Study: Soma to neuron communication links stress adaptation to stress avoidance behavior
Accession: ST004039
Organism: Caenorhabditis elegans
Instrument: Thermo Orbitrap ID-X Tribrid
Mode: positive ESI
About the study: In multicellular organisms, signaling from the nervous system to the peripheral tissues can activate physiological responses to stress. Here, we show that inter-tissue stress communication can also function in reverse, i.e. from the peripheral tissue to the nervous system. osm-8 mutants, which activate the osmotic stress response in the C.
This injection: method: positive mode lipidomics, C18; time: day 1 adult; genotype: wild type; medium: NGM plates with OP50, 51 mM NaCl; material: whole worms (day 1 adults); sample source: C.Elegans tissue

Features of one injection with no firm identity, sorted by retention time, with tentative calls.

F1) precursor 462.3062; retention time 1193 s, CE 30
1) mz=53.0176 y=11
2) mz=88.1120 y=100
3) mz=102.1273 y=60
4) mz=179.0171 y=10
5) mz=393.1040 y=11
By mass alone: 102.1273 C6H16N+, 88.1120 C5H14N+. Ranked ion formulas (unconfirmed): C23H44NO8+ (score 0.58, explains 64%).

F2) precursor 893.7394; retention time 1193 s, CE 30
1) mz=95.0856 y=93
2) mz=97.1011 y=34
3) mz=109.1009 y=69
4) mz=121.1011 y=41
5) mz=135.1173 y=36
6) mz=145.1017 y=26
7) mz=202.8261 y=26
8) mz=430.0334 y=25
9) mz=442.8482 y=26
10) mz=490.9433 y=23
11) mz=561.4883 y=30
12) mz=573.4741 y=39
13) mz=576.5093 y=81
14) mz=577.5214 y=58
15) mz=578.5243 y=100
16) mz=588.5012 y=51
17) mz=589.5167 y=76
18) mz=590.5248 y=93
The ion is C57H98NO6+. Class: Glycerolipids. The selected precursor is its M+1 isotope peak. The spectrum may be mixed.

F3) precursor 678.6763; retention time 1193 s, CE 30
1) mz=81.0698 y=56 ann=C6H9+
2) mz=83.0856 y=58 ann=C6H11+
3) mz=88.1122 y=60
4) mz=95.0851 y=45 ann=C7H11+
5) mz=97.1013 y=100 ann=C7H13+
6) mz=102.1276 y=38
7) mz=109.1015 y=64 ann=C8H13+
8) mz=111.1167 y=64 ann=C8H15+
9) mz=123.1165 y=27 ann=C9H15+
10) mz=161.1327 y=28 ann=C12H17+
11) mz=196.2461 y=29
12) mz=245.2269 y=50 ann=C18H29+
13) mz=263.2371 y=74 ann=C18H31O+
14) mz=544.3244 y=24
15) mz=678.6768 y=55 ann=C44H88NO3+ (precursor)
Best ion formula, uncertain: C44H88NO3+. The spectrum may be mixed.

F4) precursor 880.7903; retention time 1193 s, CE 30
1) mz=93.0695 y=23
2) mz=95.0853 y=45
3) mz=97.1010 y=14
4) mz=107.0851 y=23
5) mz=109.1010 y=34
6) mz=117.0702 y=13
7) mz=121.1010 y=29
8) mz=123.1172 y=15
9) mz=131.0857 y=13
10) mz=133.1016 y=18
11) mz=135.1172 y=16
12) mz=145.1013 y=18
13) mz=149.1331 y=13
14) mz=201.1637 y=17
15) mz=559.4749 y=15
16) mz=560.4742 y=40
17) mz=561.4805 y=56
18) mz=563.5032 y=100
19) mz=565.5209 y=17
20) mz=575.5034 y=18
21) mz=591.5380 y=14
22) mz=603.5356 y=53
By mass alone: 145.1013 C11H13+, 131.0857 C10H11+, 121.1010 C9H13+, 109.1010 C8H13+, 107.0851 C8H11+, 97.1010 C7H13+, 95.0853 C7H11+, 93.0695 C7H9+. The spectrum may be mixed.

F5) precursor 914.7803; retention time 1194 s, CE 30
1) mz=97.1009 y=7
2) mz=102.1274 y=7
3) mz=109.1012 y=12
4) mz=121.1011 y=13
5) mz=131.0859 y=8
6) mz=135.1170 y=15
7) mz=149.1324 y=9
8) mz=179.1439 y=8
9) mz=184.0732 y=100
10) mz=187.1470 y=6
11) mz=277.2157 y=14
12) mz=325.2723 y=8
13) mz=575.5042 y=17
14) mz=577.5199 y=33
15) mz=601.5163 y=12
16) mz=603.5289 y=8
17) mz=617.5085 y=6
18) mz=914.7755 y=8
By mass alone: 149.1324 C11H17+, 135.1170 C10H15+, 121.1011 C9H13+, 109.1012 C8H13+, 102.1274 C6H16N+, 97.1009 C7H13+.

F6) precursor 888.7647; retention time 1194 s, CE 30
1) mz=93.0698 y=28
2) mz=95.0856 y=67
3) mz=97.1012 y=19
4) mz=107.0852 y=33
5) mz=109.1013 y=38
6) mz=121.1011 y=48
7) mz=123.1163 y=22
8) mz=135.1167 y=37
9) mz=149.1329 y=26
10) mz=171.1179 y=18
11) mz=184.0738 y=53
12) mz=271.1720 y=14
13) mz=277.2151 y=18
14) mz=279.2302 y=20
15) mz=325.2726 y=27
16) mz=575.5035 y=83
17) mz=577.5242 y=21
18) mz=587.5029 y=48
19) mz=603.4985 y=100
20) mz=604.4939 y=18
By mass alone: 135.1167 C10H15+, 123.1163 C9H15+, 121.1011 C9H13+, 109.1013 C8H13+, 107.0852 C8H11+, 97.1012 C7H13+, 95.0856 C7H11+, 93.0698 C7H9+.

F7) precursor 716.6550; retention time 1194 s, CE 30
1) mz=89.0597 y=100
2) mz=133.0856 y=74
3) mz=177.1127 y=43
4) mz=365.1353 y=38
Best ion formula, uncertain: C46H86NO4+. This spectrum alone may not be enough to confirm it.
Possible structures for C46H82O4 [M+NH4]+ (probability): CCCCCCCCCCCCCCCC(=O)OC(CO)COC1CCC2(C)C(=CCC3C2CCC2(C)C(C(C)CCCC(C)C)CCC32)C1 0.20; something else 0.80

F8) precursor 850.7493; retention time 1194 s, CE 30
1) mz=95.0852 y=98 ann=C7H11+
2) mz=102.1274 y=44
3) mz=109.1011 y=35 ann=C8H13+
4) mz=135.1171 y=57 ann=C10H15+
5) mz=325.2745 y=82
6) mz=475.4155 y=36
7) mz=535.4714 y=52 ann=C34H63O4+
8) mz=549.4949 y=39
9) mz=563.4877 y=47 ann=C32H67O7+
10) mz=575.5013 y=100 ann=C37H67O4+
11) mz=603.5458 y=46
The ion is C52H100NO7+. Class: Glycerolipids. A better scan would help confirm this.

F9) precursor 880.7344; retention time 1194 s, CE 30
1) mz=95.0854 y=45 ann=C7H11+
2) mz=97.1011 y=20 ann=C7H13+
3) mz=109.1012 y=32 ann=C8H13+
4) mz=121.1014 y=20 ann=C9H13+
5) mz=123.1176 y=20 ann=C9H15+
6) mz=135.1172 y=17 ann=C10H15+
7) mz=145.1007 y=16 ann=C11H13+
8) mz=261.2174 y=14 ann=C16H30NaO+
9) mz=265.2519 y=20 ann=C18H33O+
10) mz=413.2171 y=11
11) mz=454.5032 y=12
12) mz=561.4798 y=39
13) mz=562.4829 y=21 ann=C35H64NO4+
14) mz=563.5026 y=58 ann=C36H67O4+
15) mz=564.5072 y=100
16) mz=565.5198 y=13
17) mz=566.5176 y=20
18) mz=576.5066 y=24
19) mz=592.5420 y=14 ann=C39H71NNaO+
20) mz=603.5319 y=33
21) mz=604.5419 y=49 ann=C40H71NNaO+
22) mz=694.9396 y=11
Best ion formula, uncertain: C54H99NNaO6+. This ion alone may not settle the call.

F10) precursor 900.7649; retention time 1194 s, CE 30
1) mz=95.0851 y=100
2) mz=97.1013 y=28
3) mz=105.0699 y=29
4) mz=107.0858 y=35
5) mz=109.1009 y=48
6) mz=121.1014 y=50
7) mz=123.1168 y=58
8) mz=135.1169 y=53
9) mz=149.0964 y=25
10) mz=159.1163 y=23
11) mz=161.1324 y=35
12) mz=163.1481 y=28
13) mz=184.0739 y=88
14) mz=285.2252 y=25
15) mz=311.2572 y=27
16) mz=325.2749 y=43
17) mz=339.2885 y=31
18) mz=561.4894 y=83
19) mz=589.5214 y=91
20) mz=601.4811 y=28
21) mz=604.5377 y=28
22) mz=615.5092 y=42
By mass alone: 163.1481 C12H19+, 161.1324 C12H17+, 159.1163 C12H15+, 135.1169 C10H15+, 123.1168 C9H15+, 121.1014 C9H13+, 109.1009 C8H13+, 107.0858 C8H11+, 105.0699 C8H9+, 97.1013 C7H13+, 95.0851 C7H11+.

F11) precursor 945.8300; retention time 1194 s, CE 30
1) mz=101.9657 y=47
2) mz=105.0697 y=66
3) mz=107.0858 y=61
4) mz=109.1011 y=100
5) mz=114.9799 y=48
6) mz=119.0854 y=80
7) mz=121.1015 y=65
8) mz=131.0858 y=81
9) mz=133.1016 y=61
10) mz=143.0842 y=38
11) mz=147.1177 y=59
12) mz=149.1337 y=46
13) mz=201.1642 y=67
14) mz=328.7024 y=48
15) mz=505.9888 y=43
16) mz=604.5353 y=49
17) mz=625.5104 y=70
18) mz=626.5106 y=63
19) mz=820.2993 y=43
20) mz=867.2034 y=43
Best ion formula, uncertain: C59H110NO7+. The selected precursor is its M+1 isotope peak. The spectrum may be mixed.

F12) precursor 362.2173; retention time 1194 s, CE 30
1) mz=74.0964 y=42 ann=C4H12N+
2) mz=82.0219 y=27
3) mz=88.1119 y=100 ann=C5H14N+
4) mz=113.0603 y=28 ann=C6H9O2+
5) mz=169.0528 y=26 ann=C11H7NO+•
6) mz=339.0342 y=30
Best ion formula, uncertain: C17H32NO7+. A better scan would help confirm this.

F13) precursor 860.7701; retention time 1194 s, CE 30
1) mz=95.0851 y=6 ann=C7H11+
2) mz=102.1275 y=100
3) mz=121.1007 y=5 ann=C9H13+
4) mz=523.4728 y=10
5) mz=575.4854 y=4
Best ion formula, uncertain: C54H102NO6+. Class: Glycerolipids.

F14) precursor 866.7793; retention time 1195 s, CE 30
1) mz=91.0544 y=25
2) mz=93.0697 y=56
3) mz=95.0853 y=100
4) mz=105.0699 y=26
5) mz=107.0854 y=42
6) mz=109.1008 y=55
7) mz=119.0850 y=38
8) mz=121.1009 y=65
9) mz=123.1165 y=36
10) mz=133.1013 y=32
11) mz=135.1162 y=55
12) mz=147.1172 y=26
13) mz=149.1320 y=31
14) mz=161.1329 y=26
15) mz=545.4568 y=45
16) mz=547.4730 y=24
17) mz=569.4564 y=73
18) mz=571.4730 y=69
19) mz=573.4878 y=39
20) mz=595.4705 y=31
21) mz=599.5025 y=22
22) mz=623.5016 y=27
By mass alone: 149.1320 C11H17+, 135.1162 C10H15+, 133.1013 C10H13+, 123.1165 C9H15+, 121.1009 C9H13+, 119.0850 C9H11+, 109.1008 C8H13+, 107.0854 C8H11+, 105.0699 C8H9+, 95.0853 C7H11+, 93.0697 C7H9+, 91.0544 C7H7+. The spectrum may be mixed.

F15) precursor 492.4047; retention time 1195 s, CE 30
1) mz=88.1116 y=10 ann=C5H14N+
2) mz=102.1275 y=100 ann=C6H16N+
Best ion formula, uncertain: C30H54NO4+.
